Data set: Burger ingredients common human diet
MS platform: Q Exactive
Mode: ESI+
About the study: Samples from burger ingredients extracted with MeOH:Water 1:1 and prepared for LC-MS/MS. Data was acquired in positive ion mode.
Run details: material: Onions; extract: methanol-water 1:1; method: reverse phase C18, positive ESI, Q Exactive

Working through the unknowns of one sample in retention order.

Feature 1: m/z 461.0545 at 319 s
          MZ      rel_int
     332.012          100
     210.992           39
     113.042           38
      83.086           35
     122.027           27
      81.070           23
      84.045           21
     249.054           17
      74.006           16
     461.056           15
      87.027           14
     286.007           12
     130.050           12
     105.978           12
Mass differences fit C5H7NO3 to 332.012. Small ions: 130.050 C5H8NO3+, 84.045 C4H6NO+, 83.086 C6H11+, 81.070 C6H9+.

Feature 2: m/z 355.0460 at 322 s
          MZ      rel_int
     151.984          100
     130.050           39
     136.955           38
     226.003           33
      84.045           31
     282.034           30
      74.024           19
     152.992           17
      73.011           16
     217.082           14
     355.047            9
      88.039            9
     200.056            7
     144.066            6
Mass differences fit C5H7NO3 to 226.003. Small ions: 144.066 C6H10NO3+, 130.050 C5H8NO3+, 88.039 C3H6NO2+, 84.045 C4H6NO+, 74.024 C2H4NO2+.

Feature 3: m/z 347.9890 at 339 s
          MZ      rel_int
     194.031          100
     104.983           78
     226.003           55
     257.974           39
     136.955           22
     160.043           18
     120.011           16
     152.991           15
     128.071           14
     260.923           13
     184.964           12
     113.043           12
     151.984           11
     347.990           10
Small ions: 128.071 C6H10NO2+.

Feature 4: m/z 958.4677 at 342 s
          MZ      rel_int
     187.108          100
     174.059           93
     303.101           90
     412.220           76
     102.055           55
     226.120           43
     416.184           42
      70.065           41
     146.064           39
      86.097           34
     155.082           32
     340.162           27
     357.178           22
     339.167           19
Small ions: 155.082 C7H11N2O2+, 102.055 C4H8NO2+, 86.097 C5H12N+, 70.065 C4H8N+.

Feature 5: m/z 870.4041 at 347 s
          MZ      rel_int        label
     226.119          100
     174.059           93 C7H12NO2S+
     341.183           92
     303.101           88
     102.055           82   C4H8NO2+
     155.082           76 C7H11N2O2+
     146.064           54  C6H12NOS+
      70.066           36     C4H8N+
     416.187           35
      86.097           31    C5H12N+
     116.071           27  C5H10NO2+
     357.178           23
     197.129           21
     104.053           19   C4H10NS+
Tentative composition C37H60N9O13S+. Estimated probability 0.68.

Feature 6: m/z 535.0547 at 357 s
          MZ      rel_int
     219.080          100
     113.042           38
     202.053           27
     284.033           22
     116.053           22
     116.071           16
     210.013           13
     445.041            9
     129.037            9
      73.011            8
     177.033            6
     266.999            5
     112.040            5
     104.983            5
Small ions: 116.071 C5H10NO2+, 112.040 C5H6NO2+. Candidate ion formulas, none certain: C17H20N4O12PS+ (score 0.17, explains 94%).

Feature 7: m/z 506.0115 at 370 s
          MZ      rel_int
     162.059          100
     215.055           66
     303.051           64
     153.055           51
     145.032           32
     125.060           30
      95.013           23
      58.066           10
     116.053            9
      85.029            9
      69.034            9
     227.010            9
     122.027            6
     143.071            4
Small ions: 153.055 C8H9O3+, 125.060 C7H9O2+, 95.013 C5H3O2+, 85.029 C4H5O2+.

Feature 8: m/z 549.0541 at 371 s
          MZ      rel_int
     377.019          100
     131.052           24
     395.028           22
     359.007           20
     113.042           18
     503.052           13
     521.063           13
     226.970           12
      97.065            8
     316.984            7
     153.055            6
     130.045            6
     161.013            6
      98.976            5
Small ions: 153.055 C8H9O3+, 97.065 C6H9O+.
